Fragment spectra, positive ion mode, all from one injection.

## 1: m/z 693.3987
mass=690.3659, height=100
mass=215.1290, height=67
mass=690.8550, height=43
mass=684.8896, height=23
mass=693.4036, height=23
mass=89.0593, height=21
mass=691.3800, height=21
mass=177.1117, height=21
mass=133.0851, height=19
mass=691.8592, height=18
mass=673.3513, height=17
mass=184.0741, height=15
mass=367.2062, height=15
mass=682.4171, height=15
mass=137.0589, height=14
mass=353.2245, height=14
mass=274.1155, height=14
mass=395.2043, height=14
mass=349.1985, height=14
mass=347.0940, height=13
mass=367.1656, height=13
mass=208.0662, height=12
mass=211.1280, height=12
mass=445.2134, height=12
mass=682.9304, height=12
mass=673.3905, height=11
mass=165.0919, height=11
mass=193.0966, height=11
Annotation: Neutral losses: HF to 673.3905. Low-mass fragments fit 89.0593 C4H9O2+. Often a marker: 89.0593 (polyethylene glycol unit); isomers are possible. Elutes at 243 s.

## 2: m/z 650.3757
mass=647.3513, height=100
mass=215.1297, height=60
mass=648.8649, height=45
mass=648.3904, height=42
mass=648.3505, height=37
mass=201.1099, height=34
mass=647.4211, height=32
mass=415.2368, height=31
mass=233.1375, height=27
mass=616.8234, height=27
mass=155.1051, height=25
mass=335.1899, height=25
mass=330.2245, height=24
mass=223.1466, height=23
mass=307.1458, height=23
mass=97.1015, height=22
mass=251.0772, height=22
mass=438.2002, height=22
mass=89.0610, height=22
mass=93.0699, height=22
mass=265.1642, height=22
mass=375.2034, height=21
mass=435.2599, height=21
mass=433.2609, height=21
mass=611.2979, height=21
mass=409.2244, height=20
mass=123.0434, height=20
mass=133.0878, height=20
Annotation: Low-mass fragments fit 97.1015 C7H13+, 93.0699 C7H9+. Elutes at 268 s.

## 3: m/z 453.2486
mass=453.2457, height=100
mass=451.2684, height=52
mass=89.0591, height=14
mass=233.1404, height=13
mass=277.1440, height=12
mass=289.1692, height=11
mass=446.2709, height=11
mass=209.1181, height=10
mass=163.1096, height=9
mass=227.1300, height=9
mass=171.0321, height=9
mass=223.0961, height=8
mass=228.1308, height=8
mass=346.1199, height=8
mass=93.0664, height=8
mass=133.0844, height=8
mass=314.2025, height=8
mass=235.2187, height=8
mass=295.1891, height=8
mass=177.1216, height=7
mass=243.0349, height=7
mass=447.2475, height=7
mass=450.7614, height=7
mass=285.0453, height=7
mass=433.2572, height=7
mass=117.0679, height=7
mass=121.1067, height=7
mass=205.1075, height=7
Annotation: Ion formula probably C24H37O8+. Another ion of the same compound would help confirm this. Elutes at 270 s.

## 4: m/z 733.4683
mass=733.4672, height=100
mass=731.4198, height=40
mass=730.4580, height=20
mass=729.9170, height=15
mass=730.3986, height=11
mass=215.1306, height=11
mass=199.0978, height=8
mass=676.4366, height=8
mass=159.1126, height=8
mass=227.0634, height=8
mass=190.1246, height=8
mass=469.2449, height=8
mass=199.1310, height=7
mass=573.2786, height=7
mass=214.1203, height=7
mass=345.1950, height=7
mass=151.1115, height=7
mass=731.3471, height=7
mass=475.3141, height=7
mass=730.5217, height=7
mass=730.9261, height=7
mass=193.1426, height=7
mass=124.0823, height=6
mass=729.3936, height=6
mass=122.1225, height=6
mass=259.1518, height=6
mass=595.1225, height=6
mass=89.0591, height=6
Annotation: Low-mass fragments fit 159.1126 C7H15N2O2+, 151.1115 C10H15O+, 89.0591 C4H9O2+. Elutes at 295 s.

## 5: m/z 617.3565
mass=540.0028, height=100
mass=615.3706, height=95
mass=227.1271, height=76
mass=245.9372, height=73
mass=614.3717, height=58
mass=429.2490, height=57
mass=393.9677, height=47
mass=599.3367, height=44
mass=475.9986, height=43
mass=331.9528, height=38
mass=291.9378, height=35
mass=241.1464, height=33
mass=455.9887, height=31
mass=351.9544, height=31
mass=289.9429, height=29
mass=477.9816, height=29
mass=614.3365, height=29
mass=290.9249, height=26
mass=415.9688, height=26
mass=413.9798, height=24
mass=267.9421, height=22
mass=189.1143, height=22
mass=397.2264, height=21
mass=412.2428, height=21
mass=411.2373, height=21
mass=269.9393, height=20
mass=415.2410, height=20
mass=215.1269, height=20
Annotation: Ion formula probably C31H53O12+. A better scan would help confirm this. Much of the strong signal is not assigned to this ion. Elutes at 313 s.

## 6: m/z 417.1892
mass=207.1015, height=100 <C12H15O3+>
mass=415.2764, height=11
mass=135.1215, height=8
mass=208.1037, height=8
mass=164.0827, height=6
mass=209.1051, height=5
mass=259.1700, height=5 <C17H23O2+>
mass=171.0344, height=5
mass=105.0669, height=5
mass=119.0719, height=5
mass=207.0562, height=5
mass=240.1155, height=4
mass=239.1569, height=3
mass=308.1590, height=3
mass=414.7286, height=3
mass=262.1900, height=3
mass=337.2635, height=3
mass=401.3213, height=3
mass=192.0707, height=3
mass=247.1113, height=3
mass=341.2449, height=3
mass=133.0906, height=3
mass=156.1072, height=3
mass=159.1177, height=3
mass=342.2404, height=3
mass=152.1437, height=3
mass=213.1600, height=3
mass=130.9950, height=2
Annotation: Ion formula probably C23H29O7+. A better scan would help confirm this. Elutes at 328 s.

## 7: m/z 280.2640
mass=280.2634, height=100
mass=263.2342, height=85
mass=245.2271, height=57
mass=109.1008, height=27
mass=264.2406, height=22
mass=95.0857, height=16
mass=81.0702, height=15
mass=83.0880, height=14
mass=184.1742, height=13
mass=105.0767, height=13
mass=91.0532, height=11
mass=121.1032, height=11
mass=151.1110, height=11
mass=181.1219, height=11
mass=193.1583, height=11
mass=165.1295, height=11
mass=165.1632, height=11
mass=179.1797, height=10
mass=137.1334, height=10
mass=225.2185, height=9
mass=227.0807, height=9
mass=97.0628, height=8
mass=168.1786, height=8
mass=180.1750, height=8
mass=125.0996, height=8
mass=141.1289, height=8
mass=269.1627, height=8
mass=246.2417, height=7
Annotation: Ion formula probably C18H34NO+. Elutes at 332 s.

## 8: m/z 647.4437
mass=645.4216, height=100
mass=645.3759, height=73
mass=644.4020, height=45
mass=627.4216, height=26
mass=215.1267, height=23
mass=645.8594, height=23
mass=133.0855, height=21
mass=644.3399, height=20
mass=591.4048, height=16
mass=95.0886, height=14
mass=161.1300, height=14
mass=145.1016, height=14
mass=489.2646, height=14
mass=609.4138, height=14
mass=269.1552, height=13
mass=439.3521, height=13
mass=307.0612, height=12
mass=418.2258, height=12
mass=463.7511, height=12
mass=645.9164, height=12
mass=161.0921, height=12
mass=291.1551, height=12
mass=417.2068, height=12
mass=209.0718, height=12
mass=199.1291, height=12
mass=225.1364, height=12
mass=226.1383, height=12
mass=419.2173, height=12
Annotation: Low-mass fragments fit 161.0921 C6H13N2O3+, 145.1016 C11H13+, 133.0855 C6H13O3+. Often a marker: 133.0855 (polyethylene glycol unit); isomers are possible. Elutes at 332 s.

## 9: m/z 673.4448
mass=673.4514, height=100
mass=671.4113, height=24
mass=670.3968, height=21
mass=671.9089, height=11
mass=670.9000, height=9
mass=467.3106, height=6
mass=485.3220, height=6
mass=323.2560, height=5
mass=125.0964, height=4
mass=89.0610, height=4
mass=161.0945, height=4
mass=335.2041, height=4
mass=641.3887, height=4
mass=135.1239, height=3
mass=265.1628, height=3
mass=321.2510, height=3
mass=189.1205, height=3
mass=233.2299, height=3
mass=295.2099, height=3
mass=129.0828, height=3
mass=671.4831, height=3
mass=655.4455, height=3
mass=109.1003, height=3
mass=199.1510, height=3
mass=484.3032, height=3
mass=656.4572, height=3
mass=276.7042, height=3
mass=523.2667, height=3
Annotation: Low-mass fragments fit 125.0964 C8H13O+, 109.1003 C8H13+. Elutes at 358 s.

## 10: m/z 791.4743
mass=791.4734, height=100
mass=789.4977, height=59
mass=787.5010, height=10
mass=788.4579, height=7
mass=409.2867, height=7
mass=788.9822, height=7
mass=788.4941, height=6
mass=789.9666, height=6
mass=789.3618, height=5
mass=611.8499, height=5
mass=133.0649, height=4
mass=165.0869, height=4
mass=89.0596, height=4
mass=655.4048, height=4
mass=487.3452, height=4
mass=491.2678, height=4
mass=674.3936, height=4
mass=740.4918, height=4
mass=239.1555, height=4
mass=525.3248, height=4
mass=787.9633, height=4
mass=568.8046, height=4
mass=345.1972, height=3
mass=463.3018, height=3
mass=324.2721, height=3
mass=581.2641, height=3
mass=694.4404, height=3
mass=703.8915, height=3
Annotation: Low-mass fragments fit 89.0596 C4H9O2+. Elutes at 360 s.

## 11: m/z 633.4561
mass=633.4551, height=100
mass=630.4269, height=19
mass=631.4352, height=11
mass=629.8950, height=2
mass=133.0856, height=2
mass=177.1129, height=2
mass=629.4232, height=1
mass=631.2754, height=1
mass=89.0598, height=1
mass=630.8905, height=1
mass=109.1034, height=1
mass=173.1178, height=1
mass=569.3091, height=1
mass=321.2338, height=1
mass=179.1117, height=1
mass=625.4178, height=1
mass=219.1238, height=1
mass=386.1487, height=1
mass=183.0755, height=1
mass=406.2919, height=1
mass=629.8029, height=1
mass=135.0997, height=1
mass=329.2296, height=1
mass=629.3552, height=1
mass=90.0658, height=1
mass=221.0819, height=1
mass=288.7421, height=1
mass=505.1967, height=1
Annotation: Low-mass fragments fit 133.0856 C6H13O3+, 89.0598 C4H9O2+. Elutes at 394 s.

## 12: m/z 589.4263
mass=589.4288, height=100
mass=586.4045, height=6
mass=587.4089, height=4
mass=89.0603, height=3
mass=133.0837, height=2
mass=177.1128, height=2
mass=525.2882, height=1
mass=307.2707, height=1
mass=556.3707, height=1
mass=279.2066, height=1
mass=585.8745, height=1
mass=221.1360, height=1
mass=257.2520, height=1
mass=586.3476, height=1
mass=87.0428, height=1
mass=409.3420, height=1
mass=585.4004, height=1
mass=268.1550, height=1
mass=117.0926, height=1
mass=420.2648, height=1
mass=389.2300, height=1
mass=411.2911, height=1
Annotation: Ion formula probably C30H62NaO9+. A better scan would help confirm this. Elutes at 397 s.

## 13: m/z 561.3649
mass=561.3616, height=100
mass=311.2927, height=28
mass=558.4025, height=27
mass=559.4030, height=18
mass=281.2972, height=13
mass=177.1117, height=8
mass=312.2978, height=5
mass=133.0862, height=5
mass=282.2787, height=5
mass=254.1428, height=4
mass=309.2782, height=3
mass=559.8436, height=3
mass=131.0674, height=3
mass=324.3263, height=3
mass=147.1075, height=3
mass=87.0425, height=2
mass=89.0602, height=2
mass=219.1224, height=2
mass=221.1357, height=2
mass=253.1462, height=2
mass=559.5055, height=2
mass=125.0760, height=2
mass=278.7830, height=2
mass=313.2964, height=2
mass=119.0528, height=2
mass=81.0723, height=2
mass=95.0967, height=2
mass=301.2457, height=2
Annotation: Low-mass fragments fit 133.0862 C6H13O3+, 89.0602 C4H9O2+. Often a marker: 133.0862 (polyethylene glycol unit); isomers are possible. Elutes at 462 s.
